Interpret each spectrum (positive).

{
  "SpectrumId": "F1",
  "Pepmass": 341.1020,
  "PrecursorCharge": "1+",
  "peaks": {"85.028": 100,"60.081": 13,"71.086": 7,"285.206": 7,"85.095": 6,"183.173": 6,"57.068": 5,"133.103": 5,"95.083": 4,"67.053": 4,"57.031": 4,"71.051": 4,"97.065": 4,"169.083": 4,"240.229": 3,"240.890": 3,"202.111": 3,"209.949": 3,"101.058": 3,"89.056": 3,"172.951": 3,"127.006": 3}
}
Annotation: Ion formula probably C19H17O6+. Confidence 0.61. Eluted at 2.6 min.
Peak assignments: 85.028 = C4H5O2+

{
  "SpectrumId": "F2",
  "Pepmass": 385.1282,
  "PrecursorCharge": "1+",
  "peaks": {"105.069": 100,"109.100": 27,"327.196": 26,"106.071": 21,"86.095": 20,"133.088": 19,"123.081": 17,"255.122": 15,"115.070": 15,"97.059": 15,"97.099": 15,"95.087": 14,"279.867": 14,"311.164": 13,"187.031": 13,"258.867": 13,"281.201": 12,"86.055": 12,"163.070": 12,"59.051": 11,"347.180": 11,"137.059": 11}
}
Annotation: By mass alone: 123.081 C8H11O+, 105.069 C8H9+. Eluted at 2.8 min.

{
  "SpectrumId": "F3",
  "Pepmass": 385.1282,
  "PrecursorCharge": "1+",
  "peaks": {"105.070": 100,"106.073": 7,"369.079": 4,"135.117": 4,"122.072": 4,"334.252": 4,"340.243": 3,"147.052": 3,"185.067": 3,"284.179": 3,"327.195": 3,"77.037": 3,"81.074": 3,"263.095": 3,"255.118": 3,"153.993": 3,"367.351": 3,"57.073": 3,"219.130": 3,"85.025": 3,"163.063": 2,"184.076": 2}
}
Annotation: Ion formula probably C21H21O7+. Confidence 0.51. Eluted at 2.5 min.
Peak assignments: 105.070 = C8H9+ | 135.117 = C10H15+

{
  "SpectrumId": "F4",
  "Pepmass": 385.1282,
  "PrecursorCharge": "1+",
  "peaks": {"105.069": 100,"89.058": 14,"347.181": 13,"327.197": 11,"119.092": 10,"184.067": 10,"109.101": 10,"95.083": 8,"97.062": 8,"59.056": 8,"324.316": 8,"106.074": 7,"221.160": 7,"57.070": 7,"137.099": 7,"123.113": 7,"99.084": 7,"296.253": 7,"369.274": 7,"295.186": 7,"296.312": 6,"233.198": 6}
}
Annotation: Ion formula probably C21H21O7+. Confidence 0.54. Eluted at 2.8 min.
Peak assignments: 57.070 = C4H9+ | 105.069 = C8H9+ | 109.101 = C8H13+

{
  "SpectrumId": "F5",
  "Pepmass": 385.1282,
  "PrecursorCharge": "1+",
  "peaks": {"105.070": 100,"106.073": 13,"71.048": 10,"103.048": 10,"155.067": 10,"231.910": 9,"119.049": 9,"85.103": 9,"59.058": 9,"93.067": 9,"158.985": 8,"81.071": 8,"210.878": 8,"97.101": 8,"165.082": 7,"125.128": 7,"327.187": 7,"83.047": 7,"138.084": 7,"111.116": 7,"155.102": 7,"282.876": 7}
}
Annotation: Ion formula probably C21H21O7+. Confidence 0.57. Eluted at 2.6 min.
Peak assignments: 71.048 = C4H7O+ | 97.101 = C7H13+ | 105.070 = C8H9+ | 119.049 = C8H7O+

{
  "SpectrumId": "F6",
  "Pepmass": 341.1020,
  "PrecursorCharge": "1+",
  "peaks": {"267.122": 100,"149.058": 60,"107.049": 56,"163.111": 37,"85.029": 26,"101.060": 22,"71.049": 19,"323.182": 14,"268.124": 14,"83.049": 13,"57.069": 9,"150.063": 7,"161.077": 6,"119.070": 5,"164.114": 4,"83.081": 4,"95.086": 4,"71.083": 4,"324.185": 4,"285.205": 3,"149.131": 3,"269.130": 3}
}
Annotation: By mass alone: 119.070 C5H11O3+, 101.060 C5H9O2+, 85.029 C4H5O2+, 71.049 C4H7O+, 57.069 C4H9+. Eluted at 2.8 min.

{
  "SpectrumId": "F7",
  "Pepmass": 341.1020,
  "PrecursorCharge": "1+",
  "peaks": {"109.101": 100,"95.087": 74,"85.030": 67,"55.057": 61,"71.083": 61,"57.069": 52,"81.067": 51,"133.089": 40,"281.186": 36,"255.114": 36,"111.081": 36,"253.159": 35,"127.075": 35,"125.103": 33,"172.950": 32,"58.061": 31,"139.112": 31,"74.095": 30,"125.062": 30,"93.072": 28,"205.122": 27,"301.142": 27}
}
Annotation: By mass alone: 139.112 C9H15O+, 127.075 C7H11O2+, 109.101 C8H13+, 74.095 C4H12N+, 57.069 C4H9+. Eluted at 2.6 min.

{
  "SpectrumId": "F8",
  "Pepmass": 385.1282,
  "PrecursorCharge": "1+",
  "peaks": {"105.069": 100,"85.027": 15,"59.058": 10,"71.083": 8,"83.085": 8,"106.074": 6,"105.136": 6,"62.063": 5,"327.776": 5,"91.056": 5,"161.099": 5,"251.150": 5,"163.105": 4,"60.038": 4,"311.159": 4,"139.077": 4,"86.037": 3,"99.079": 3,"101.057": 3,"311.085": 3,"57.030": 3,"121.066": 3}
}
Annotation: Ion formula probably C21H21O7+. Confidence 0.65. Eluted at 2.7 min.
Peak assignments: 83.085 = C6H11+ | 105.069 = C8H9+

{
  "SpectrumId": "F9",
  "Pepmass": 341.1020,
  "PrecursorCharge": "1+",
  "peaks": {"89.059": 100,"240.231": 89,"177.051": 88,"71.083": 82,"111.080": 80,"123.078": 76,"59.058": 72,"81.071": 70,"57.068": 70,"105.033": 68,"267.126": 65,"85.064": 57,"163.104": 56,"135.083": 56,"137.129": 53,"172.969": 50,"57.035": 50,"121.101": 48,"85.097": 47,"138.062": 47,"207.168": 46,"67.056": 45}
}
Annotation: Ion formula probably C19H17O6+. Much of the strong signal is not assigned to this ion. Eluted at 2.5 min.

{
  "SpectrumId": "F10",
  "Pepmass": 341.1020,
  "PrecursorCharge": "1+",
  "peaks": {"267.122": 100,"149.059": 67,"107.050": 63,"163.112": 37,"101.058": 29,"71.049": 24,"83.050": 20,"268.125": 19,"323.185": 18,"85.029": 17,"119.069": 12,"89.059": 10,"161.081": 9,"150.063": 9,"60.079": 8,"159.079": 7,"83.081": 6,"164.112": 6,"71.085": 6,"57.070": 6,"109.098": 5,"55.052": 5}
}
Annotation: By mass alone: 119.069 C5H11O3+, 107.050 C7H7O+, 89.059 C4H9O2+, 71.085 C5H11+, 57.070 C4H9+. Eluted at 2.8 min.

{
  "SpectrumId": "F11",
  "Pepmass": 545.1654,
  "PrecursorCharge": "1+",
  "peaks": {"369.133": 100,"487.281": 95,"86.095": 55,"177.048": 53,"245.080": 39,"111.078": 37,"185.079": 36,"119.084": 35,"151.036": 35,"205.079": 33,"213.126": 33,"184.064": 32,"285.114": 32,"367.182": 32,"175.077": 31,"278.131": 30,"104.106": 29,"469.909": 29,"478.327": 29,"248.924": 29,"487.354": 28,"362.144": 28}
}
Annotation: Precursor loses C6H8O6 to 369.133. By mass alone: 104.106 C5H14NO+. Possible markers: 104.106 (choline). Eluted at 2.6 min.

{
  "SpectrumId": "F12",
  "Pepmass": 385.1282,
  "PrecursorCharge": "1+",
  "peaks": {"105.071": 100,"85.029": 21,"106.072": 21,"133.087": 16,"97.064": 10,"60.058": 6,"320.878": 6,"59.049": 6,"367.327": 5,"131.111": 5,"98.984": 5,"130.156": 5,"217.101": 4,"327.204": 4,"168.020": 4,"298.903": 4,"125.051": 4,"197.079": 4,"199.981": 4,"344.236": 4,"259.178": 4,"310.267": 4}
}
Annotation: Ion formula probably C21H21O7+. Eluted at 2.7 min.

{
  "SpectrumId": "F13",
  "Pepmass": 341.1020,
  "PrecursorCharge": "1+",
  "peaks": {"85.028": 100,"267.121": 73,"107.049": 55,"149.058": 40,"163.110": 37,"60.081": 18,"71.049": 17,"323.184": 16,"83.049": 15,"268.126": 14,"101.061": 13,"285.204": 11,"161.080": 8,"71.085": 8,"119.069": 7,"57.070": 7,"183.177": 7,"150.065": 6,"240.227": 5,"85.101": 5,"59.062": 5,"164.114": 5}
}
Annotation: By mass alone: 119.069 C5H11O3+, 107.049 C7H7O+, 85.028 C4H5O2+, 83.049 C5H7O+, 71.085 C5H11+, 60.081 C3H10N+, 57.070 C4H9+. Possible markers: 85.028 (the acylcarnitine marker). Eluted at 2.7 min.

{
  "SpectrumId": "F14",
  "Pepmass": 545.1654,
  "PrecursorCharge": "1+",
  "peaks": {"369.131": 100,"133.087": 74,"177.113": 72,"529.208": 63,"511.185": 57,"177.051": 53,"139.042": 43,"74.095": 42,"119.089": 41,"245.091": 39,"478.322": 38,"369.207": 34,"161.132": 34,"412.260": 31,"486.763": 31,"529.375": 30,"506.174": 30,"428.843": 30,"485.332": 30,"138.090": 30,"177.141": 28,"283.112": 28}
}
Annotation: Candidate ion formulas, none certain: C24H34KN4O4S2+ (58% of fragment height). Precursor loses C6H8O6 to 369.131. By mass alone: 161.132 C12H17+. Eluted at 2.5 min.

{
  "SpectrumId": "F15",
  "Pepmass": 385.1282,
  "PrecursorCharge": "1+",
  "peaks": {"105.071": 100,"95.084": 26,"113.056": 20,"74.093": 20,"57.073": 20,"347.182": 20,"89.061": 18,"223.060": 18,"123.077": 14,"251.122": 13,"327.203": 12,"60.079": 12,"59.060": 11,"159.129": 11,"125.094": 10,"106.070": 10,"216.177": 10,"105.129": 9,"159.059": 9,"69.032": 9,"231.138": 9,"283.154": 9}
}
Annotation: Ion formula probably C21H21O7+. A better scan would help confirm this. Much of the strong signal is not assigned to this ion. Eluted at 2.9 min.

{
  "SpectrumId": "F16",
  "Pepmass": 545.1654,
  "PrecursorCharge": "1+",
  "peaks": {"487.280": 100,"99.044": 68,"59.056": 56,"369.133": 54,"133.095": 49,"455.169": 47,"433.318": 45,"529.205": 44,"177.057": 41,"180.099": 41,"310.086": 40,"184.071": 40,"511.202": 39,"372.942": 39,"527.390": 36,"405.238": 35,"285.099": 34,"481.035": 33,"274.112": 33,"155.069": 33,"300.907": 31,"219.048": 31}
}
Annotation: Precursor loses C6H8O6 to 369.133. By mass alone: 99.044 C5H7O2+. Eluted at 2.8 min.

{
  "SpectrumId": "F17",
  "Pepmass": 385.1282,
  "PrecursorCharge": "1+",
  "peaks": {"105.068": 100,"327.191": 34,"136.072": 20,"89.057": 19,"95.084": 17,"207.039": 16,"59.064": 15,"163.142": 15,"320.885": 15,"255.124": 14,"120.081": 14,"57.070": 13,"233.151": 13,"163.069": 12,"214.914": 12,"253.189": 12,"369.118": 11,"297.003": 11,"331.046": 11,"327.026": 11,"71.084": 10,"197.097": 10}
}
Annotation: By mass alone: 120.081 C8H10N+, 57.070 C4H9+. Eluted at 2.9 min.

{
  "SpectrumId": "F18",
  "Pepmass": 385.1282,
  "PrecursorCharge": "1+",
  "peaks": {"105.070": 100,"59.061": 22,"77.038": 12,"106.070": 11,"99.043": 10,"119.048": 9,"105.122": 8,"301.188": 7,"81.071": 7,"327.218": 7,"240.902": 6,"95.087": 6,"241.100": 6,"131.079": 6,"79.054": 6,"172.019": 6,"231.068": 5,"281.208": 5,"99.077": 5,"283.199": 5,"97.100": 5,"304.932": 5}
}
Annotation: Ion formula probably C21H21O7+. Confidence 0.57. Eluted at 2.4 min.
Peak assignments: 77.038 = C6H5+ | 79.054 = C6H7+ | 81.071 = C6H9+ | 105.070 = C8H9+ | 119.048 = C8H7O+ | 241.100 = C19H13+ loss of C2H8O7

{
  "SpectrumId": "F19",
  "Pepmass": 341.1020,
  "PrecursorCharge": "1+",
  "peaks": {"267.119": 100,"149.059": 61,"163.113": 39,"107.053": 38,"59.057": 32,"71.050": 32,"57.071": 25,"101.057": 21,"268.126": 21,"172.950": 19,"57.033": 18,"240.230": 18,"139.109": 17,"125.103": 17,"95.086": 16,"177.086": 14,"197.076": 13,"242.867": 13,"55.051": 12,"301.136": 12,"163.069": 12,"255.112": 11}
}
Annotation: By mass alone: 95.086 C7H11+, 57.033 C3H5O+. Eluted at 2.9 min.

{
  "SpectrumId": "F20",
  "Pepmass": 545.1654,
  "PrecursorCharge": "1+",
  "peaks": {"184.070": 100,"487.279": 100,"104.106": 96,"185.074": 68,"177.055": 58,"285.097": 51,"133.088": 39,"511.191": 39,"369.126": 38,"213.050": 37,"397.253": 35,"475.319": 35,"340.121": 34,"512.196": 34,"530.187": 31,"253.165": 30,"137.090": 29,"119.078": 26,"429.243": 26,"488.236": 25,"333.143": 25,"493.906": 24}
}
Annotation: By mass alone: 104.106 C5H14NO+. Possible markers: 104.106 (choline). Eluted at 2.9 min.

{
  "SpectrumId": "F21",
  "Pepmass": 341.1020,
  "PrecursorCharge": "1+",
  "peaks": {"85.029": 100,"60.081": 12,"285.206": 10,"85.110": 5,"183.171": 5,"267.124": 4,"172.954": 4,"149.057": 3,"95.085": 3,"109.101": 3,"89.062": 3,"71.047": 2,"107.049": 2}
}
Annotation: Ion formula probably C19H17O6+. Confidence 0.65. Eluted at 2.7 min.
Peak assignments: 85.029 = C4H5O2+

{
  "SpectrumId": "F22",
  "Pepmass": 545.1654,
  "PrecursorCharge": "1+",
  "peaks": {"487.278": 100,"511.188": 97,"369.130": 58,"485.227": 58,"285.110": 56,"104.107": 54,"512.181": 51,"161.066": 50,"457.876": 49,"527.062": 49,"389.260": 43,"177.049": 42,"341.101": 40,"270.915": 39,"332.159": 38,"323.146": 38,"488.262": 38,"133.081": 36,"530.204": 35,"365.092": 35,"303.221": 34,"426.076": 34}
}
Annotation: Precursor loses C6H8O6 to 369.130. By mass alone: 104.107 C5H14NO+. Possible markers: 104.107 (choline). Eluted at 2.9 min.

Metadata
Sample origin: Homo sapiens
Acquired on: 6520 Quadrupole Time-of-Flight LC/MS
Preparation in this study: Curcumin incubated with human liver microsomes in vitro; analysed by LC-QTOF MS on an Agilent 6520.
Study design: In vitro metabolism of curcumin by human liver microsomes, analysed by LC-MS to detect curcumin metabolites.
Material: human liver microsomes
Treatment: curcumin
Setting: in vitro incubation
Data set: curcumin metabolite by human liver microsomes in vitro
Repository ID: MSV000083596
